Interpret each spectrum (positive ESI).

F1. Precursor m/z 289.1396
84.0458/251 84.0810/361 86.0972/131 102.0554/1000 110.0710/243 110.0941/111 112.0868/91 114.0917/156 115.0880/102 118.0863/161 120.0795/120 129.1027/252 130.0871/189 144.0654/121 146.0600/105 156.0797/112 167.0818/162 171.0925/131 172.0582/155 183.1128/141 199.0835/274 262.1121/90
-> Fragments with one fitting formula: 118.0863 C5H12NO2+, 115.0880 C5H11N2O+, 102.0554 C4H8NO2+, 86.0972 C5H12N+, 84.0810 C5H10N+, 84.0458 C4H6NO+. Formula candidates: C12H21N2O6+ (92% of fragment height). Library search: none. RT = 129 s

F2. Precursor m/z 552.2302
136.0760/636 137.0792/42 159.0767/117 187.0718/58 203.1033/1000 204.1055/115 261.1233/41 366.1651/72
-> [M+H]+ of C24H33N5O10; a weak lead is CC(NC(=O)C(N)CC(=O)O)C(=O)NC(Cc1ccc(O)cc1)C(=O)N1CCCC1C(=O)NC(CO)C(=O)O or something close to it. Estimated probability 0.55. RT = 133 s.
Peak formulas, by exact mass: 261.1233 C14H17N2O3+; 203.1033 C8H15N2O4+; 187.0718 C7H11N2O4+; 159.0767 C6H11N2O3+; 136.0760 C8H10NO+
Chance of each structure for C24H33N5O10 [M+H]+: CC(NC(=O)C(N)CC(=O)O)C(=O)NC(Cc1ccc(O)cc1)C(=O)N1CCCC1C(=O)NC(CO)C(=O)O (55%); other (45%)

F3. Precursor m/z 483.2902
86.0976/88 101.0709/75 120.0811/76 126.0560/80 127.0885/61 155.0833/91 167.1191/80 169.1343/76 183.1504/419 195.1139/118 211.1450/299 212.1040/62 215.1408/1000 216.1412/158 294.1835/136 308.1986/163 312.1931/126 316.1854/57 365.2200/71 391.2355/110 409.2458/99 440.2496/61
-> Fragments with one fitting formula: 127.0885 C6H11N2O+, 101.0709 C4H9N2O+, 86.0976 C5H12N+. No confident formula. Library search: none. RT = 213 s

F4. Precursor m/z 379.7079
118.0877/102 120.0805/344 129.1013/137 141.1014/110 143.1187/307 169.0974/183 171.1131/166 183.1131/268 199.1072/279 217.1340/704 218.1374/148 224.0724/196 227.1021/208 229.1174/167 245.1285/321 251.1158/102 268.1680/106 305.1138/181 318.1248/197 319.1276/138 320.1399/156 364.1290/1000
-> Fragments with one fitting formula: 118.0877 C5H12NO2+. No confident formula. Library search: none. RT = 225 s

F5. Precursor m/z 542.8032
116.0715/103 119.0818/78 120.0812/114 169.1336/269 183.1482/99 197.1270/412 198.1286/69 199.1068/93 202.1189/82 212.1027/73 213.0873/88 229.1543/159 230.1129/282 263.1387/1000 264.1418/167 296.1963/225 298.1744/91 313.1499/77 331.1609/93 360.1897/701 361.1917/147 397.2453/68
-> Fragments with one fitting formula: 116.0715 C5H10NO2+. No confident formula. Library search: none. RT = 240 s

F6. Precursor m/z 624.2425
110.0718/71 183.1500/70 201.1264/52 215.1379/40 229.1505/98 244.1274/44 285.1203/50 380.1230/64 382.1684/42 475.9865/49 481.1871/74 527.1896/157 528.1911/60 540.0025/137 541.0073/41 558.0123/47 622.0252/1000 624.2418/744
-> C29H39N5NaO7S+; most likely C29H39N5O7S as [M+Na]+. No structure assigned. Much of the strong signal is not assigned to this ion. RT = 244 s

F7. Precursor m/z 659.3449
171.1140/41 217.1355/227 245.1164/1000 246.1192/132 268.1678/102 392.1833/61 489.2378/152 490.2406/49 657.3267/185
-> Ion formula probably C32H47N6O9+. This scan alone may not settle the call. Estimated probability 0.72. RT = 198 s.
Peak formulas, by exact mass: 217.1355 C13H17N2O+; 171.1140 C8H15N2O2+
Chance of each structure for C32H46N6O9 [M+H]+: CC(NC(=O)C(N)C(C)C)C(=O)N1CCCC1C(=O)NC(Cc1ccccc1)C(=O)N1CCCC1C(=O)NC(CCC(=O)O)C(=O)O (43%); other (57%)

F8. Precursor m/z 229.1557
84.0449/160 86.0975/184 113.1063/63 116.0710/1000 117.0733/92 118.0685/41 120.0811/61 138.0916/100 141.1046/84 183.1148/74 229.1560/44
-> Ion formula probably C11H21N2O3+. May be an in-source fragment. Estimated probability 0.84. RT = 113 s.
Peak formulas, by exact mass: 229.1560 C11H21N2O3+ precursor; 183.1148 C9H15N2O2+; 138.0916 C8H12NO+; 120.0811 C8H10N+; 116.0710 C5H10NO2+; 113.1063 C6H13N2+; 86.0975 C5H12N+; 84.0449 C4H6NO+

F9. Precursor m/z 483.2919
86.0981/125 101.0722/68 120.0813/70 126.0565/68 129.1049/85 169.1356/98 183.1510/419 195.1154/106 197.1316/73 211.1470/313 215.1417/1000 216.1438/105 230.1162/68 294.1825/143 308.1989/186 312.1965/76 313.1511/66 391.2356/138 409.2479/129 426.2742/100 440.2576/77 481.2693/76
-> Fragments with one fitting formula: 169.1356 C9H17N2O+, 101.0722 C4H9N2O+, 86.0981 C5H12N+. No confident formula. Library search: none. RT = 209 s

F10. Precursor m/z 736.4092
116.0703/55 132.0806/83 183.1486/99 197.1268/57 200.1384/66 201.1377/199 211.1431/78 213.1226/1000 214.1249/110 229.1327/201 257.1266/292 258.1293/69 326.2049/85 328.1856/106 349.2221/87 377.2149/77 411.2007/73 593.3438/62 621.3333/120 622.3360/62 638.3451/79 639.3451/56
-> C38H54N7O8+; most likely C38H53N7O8 as [M+H]+. No structure assigned. This scan alone may not settle the call. Estimated probability 0.82. RT = 237 s.
Peak formulas, by exact mass: 229.1327 C14H17N2O+; 213.1226 C10H17N2O3+; 211.1431 C11H19N2O2+; 201.1377 C13H17N2+; 200.1384 C9H18N3O2+; 183.1486 C10H19N2O+; 132.0806 C9H10N+; 116.0703 C5H10NO2+

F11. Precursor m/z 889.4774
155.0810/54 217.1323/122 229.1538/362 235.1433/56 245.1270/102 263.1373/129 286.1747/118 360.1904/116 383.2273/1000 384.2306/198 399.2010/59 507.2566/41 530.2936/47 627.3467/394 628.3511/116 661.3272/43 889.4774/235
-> [M+H]+ of C46H64N8O10; a weak lead is CCC(C)C(NC(=O)C1CCCN1C(=O)CNC(=O)C1CCCN1C(=O)C(Cc1ccccc1)NC(=O)C1CCCN1C(=O)C(Cc1ccc(O)cc1)NC(=O)C(N)C(C)C)C(=O)O or something close to it. Estimated probability 0.51. RT = 248 s.
Peak formulas, by exact mass: 889.4774 C46H65N8O10+ precursor; 155.0810 C7H11N2O2+
Chance of each structure for C46H64N8O10 [M+H]+: CCC(C)C(NC(=O)C1CCCN1C(=O)CNC(=O)C1CCCN1C(=O)C(Cc1ccccc1)NC(=O)C1CCCN1C(=O)C(Cc1ccc(O)cc1)NC(=O)C(N)C(C)C)C(=O)O (38%); other (62%)

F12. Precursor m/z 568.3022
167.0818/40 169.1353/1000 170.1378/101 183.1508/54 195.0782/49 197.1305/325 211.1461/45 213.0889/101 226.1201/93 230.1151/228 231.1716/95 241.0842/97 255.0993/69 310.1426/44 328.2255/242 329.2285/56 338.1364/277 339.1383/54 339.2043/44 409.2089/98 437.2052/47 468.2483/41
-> C26H42N5O9+; most likely C26H41N5O9 as [M+H]+. No structure assigned. Class: Polypeptides. Estimated probability 0.79. RT = 211 s.
Peak formulas, by exact mass: 468.2483 C21H34N5O7+; 338.1364 C15H20N3O6+; 231.1716 C11H23N2O3+; 195.0782 C9H11N2O3+; 183.1508 C10H19N2O+; 169.1353 C9H17N2O+; 167.0818 C8H11N2O2+

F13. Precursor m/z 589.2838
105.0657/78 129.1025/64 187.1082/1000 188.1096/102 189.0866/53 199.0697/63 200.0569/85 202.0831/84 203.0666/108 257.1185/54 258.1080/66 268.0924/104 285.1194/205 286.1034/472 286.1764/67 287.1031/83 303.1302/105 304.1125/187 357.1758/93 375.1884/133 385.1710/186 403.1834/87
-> Ion formula probably C24H41N6O11+. Estimated probability 0.55. RT = 120 s.
Peak formulas, by exact mass: 286.1764 C13H24N3O4+; 286.1034 C11H16N3O6+; 268.0924 C11H14N3O5+; 258.1080 C10H16N3O5+; 202.0831 C7H12N3O4+; 187.1082 C8H15N2O3+; 129.1025 C6H13N2O+; 105.0657 C3H9N2O2+

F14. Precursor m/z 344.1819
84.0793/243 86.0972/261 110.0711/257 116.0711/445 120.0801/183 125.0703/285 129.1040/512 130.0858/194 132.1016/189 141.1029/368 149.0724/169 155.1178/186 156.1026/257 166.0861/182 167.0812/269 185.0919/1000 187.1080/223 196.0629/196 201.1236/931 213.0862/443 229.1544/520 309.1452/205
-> Ion formula probably C15H26N3O6+. Estimated probability 0.63. RT = 143 s.
Peak formulas, by exact mass: 309.1452 C15H21N2O5+; 229.1544 C11H21N2O3+; 213.0862 C9H13N2O4+; 201.1236 C9H17N2O3+; 187.1080 C8H15N2O3+; 185.0919 C8H13N2O3+; 167.0812 C8H11N2O2+; 166.0861 C9H12NO2+; 156.1026 C8H14NO2+; 155.1178 C8H15N2O+; 149.0724 C8H9N2O+; 141.1029 C7H13N2O+; 132.1016 C6H14NO2+; 130.0858 C6H12NO2+; 129.1040 C6H13N2O+; 125.0703 C6H9N2O+; 120.0801 C8H10N+; 116.0711 C5H10NO2+; 110.0711 C5H8N3+; 86.0972 C5H12N+; 84.0793 C5H10N+
Chance of each structure for C15H25N3O6 [M+H]+: Asp-Pro-Ile, CCC(C)C(NC(=O)C1CCCN1C(=O)C(N)CC(=O)O)C(=O)O (10%); Pro-Asp-Ile, CCC(C)C(NC(=O)C(CC(=O)O)NC(=O)C1CCCN1)C(=O)O (4%); Asp-Pro-Leu, CC(C)CC(NC(=O)C1CCCN1C(=O)C(N)CC(=O)O)C(=O)O (4%); other (82%)

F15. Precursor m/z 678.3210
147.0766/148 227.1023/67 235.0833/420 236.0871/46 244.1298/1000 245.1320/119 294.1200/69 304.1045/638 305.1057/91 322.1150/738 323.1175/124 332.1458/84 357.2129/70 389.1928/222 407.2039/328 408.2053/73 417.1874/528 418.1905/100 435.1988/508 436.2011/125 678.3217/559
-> Ion formula probably C29H44N9O10+. Estimated probability 0.61. RT = 146 s.
Peak formulas, by exact mass: 678.3217 C29H44N9O10+ precursor; 147.0766 C5H11N2O3+

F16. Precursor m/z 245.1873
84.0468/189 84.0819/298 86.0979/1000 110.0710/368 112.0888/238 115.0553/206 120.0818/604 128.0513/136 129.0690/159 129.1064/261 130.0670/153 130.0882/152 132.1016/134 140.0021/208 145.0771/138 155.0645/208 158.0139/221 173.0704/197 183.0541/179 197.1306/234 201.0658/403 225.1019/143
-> C12H25N2O3+; most likely C12H24N2O3 as [M+H]+. No structure assigned. This scan alone may not settle the call. Estimated probability 0.78. RT = 165 s.
Peak formulas, by exact mass: 197.1306 C10H17N2O2+; 132.1016 C6H14NO2+; 130.0882 C6H12NO2+; 130.0670 C9H8N+; 129.0690 C10H9+; 120.0818 C8H10N+; 115.0553 C9H7+; 86.0979 C5H12N+; 84.0819 C5H10N+
Chance of each structure for C12H24N2O3 [M+H]+: Leucylleucine, CC(C)CC(N)C(=O)NC(CC(C)C)C(=O)O (15%); H-Leu-Ile-OH, CCC(C)C(NC(=O)C(N)CC(C)C)C(=O)O (3%); other (82%)

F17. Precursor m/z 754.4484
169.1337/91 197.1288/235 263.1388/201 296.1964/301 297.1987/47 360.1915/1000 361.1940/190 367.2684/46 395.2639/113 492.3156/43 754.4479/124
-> C39H60N7O8+; most likely C39H59N7O8 as [M+H]+. No structure assigned. Class: Polypeptides. Estimated probability 0.89. RT = 239 s.
Peak formulas, by exact mass: 754.4479 C39H60N7O8+ precursor; 263.1388 C14H19N2O3+; 197.1288 C10H17N2O2+; 169.1337 C9H17N2O+
Chance of each structure for C39H59N7O8 [M+H]+: CC(C)C(N)C(=O)N1CCCC1C(=O)NC(C(=O)NC(C(=O)N1CCCC1C(=O)N1CCCC1C(=O)NC(Cc1ccccc1)C(=O)O)C(C)C)C(C)C (in silico) (12%); other (88%)

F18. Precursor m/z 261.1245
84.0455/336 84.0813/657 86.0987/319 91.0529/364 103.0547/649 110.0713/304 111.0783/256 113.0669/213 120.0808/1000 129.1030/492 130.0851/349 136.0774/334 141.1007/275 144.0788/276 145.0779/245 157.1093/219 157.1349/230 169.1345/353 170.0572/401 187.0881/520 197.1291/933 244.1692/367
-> [M+H]+ of C14H16N2O3; a weak lead is cyclo(tyrosyl-prolyl), O=C1NC(Cc2ccc(O)cc2)C(=O)N2CCCC12 or something close to it. This scan alone may not settle the call. Estimated probability 0.62. RT = 140 s.
Peak formulas, by exact mass: 187.0881 C11H11N2O+; 145.0779 C9H9N2+; 141.1007 C7H13N2O+; 136.0774 C8H10NO+; 130.0851 C6H12NO2+; 129.1030 C6H13N2O+; 120.0808 C8H10N+; 103.0547 C8H7+; 91.0529 C7H7+; 84.0813 C5H10N+; 84.0455 C4H6NO+
Chance of each structure for C14H16N2O3 [M+H]+: cyclo(tyrosyl-prolyl), O=C1NC(Cc2ccc(O)cc2)C(=O)N2CCCC12 (62%); O=C1NC2CCCN(C2=O)C1Cc1ccc(O)cc1 (3%); other (35%)

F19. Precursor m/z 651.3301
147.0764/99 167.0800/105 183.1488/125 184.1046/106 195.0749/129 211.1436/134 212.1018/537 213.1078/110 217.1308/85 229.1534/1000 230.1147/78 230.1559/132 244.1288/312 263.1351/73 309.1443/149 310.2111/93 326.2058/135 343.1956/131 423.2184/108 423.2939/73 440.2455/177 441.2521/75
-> Ion formula probably C30H47N6O10+. This scan alone may not settle the call. Estimated probability 0.72. RT = 244 s.
Peak formulas, by exact mass: 263.1351 C9H19N4O5+; 244.1288 C10H18N3O4+; 230.1147 C9H16N3O4+; 229.1534 C11H21N2O3+; 217.1308 C8H17N4O3+; 211.1436 C11H19N2O2+; 183.1488 C10H19N2O+; 147.0764 C5H11N2O3+

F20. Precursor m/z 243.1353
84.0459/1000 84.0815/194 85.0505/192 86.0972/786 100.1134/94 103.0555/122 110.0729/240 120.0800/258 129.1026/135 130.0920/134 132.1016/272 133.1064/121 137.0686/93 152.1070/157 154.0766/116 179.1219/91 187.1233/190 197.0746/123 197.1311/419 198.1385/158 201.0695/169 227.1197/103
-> C11H19N2O4+; most likely C11H18N2O4 as [M+H]+. No structure assigned. Class: Carboxylic acids and derivatives. Estimated probability 0.74. RT = 166 s.
Peak formulas, by exact mass: 152.1070 C9H14NO+; 132.1016 C6H14NO2+; 129.1026 C6H13N2O+; 120.0800 C8H10N+; 103.0555 C8H7+; 100.1134 C6H14N+; 86.0972 C5H12N+; 84.0815 C5H10N+; 84.0459 C4H6NO+
Chance of each structure for C11H18N2O4 [M+H]+: Pyroglutamylleucine, CC(C)CC(NC(=O)C1CCC(=O)N1)C(=O)O (14%); 2-[(5-oxopyrrolidine-2-carbonyl)amino]hexanoic acid, CCCCC(NC(=O)C1CCC(=O)N1)C(=O)O (3%); other (83%)

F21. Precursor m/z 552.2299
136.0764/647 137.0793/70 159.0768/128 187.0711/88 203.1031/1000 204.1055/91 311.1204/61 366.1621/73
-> [M+H]+ of C24H33N5O10; a weak lead is CC(NC(=O)C(N)CC(=O)O)C(=O)NC(Cc1ccc(O)cc1)C(=O)N1CCCC1C(=O)NC(CO)C(=O)O or something close to it. Estimated probability 0.54. RT = 126 s.
Peak formulas, by exact mass: 203.1031 C8H15N2O4+; 187.0711 C7H11N2O4+; 159.0768 C6H11N2O3+; 136.0764 C8H10NO+
Chance of each structure for C24H33N5O10 [M+H]+: CC(NC(=O)C(N)CC(=O)O)C(=O)NC(Cc1ccc(O)cc1)C(=O)N1CCCC1C(=O)NC(CO)C(=O)O (54%); other (46%)

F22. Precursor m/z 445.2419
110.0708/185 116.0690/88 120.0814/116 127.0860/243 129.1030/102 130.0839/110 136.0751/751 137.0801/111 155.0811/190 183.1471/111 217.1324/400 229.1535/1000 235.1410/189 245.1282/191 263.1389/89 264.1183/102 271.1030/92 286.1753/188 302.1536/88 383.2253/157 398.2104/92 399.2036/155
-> Losses from the precursor: C2H6O to 399.2036. Fragments with one fitting formula: 116.0690 C5H10NO2+. No confident formula. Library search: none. RT = 250 s

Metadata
Source given for the study: environmental samples
Acquired on: maXis
Preparation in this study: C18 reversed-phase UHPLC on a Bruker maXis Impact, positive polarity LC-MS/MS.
Setting: cave
Material: bacterial isolate
Project: Cave Bacteria Metabolic Profiling
